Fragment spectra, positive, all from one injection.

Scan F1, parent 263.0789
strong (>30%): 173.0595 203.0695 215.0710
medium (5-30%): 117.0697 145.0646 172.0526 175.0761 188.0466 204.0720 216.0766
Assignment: Reads as metal adduct ion. Estimated probability 0.59. Elutes at 13.0 min.

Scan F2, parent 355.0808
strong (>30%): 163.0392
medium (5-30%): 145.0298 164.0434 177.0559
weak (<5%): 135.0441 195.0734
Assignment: Likely formula C17H16O7 ([M+Na]+, ion C17H16NaO7+). Estimated probability 0.71. Elutes at 2.5 min.
Candidates for C17H16O7 [M+Na]+, with the chance of each: O=C(C=Cc1ccc(O)c(O)c1)OCC(O)c1ccc(O)c(O)c1 (in silico) 0.14; something else 0.86
Peak formulas, by exact mass: 135.0441 C8H7O2+; 145.0298 C9H5O2+; 163.0392 C9H7O3+ (loss of C8H9NaO4); 177.0559 C10H9O3+ (loss of C7H7NaO4)

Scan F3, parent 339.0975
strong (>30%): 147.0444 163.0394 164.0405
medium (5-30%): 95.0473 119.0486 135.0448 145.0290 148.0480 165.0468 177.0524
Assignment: Likely formula C16H16O8 ([M+H]+, ion C16H17O8+). The selected precursor is its M+2 isotope peak. Estimated probability 0.70. Elutes at 3.7 min.

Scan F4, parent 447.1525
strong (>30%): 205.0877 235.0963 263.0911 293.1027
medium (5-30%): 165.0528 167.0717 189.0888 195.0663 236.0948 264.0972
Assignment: Reads as metal adduct ion. Estimated probability 0.59. Elutes at 11.9 min.

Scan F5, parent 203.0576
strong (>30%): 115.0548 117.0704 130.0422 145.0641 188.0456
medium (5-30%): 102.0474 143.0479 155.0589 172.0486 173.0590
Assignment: Likely calcium adduct ion: CaC7H15O4+. Estimated probability 0.57. Elutes at 13.0 min.

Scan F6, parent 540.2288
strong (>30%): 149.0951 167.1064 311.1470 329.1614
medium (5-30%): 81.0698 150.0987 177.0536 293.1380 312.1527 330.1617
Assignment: Likely formula C22H34O14 ([M+NH4]+, ion C22H38NO14+). Likely class: Saccharolipids. Estimated probability 0.83. Elutes at 8.4 min.
Peak formulas, by exact mass: 81.0698 C6H9+; 149.0951 C10H13O+; 167.1064 C10H15O2+; 177.0536 C10H9O3+; 293.1380 C16H21O5+; 311.1470 C16H23O6+; 329.1614 C16H25O7+

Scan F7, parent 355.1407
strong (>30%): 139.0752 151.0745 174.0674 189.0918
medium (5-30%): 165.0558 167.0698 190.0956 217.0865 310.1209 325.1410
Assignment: Likely calcium adduct ion: CaC16H27O6+. Estimated probability 0.53. Elutes at 7.7 min.

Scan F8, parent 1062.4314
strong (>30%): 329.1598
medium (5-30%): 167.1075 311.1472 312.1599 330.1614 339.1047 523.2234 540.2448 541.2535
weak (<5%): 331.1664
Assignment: Likely formula C22H34O14 ([2M+NH4]+, ion C44H72NO28+). This ion alone may not settle the call. Estimated probability 0.74. Elutes at 8.4 min.
Peak formulas, by exact mass: 167.1075 C10H15O2+; 311.1472 C16H23O6+; 312.1599 C19H22NO3+; 329.1598 C16H25O7+

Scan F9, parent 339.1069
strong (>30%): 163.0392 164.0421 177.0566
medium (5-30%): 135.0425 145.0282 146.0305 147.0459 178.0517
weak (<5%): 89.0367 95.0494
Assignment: Ion formula probably C16H19O8+. This ion alone may not settle the call. Estimated probability 0.62. Elutes at 4.4 min.
Peak formulas, by exact mass: 89.0367 C7H5+; 95.0494 C6H7O+; 135.0425 C8H7O2+; 145.0282 C9H5O2+ (loss of C7H14O6); 163.0392 C9H7O3+ (loss of C7H12O5)

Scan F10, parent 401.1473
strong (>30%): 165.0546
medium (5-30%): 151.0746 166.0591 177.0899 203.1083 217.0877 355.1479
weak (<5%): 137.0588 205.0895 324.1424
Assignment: Ion formula probably C18H25O10+. Estimated probability 0.51. Elutes at 9.6 min.
Peak formulas, by exact mass: 137.0588 C8H9O2+; 151.0746 C9H11O2+; 165.0546 C9H9O3+; 177.0899 C11H13O2+; 203.1083 C13H15O2+ (loss of C5H10O8); 217.0877 C13H13O3+ (loss of C5H12O7)

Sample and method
Organism: Eremophila stenophylla
Mass spectrometer: micrOTOF-Q II
Phylogenetic clade: h3
Setting: eremean
Material: leaf extract
Dataset: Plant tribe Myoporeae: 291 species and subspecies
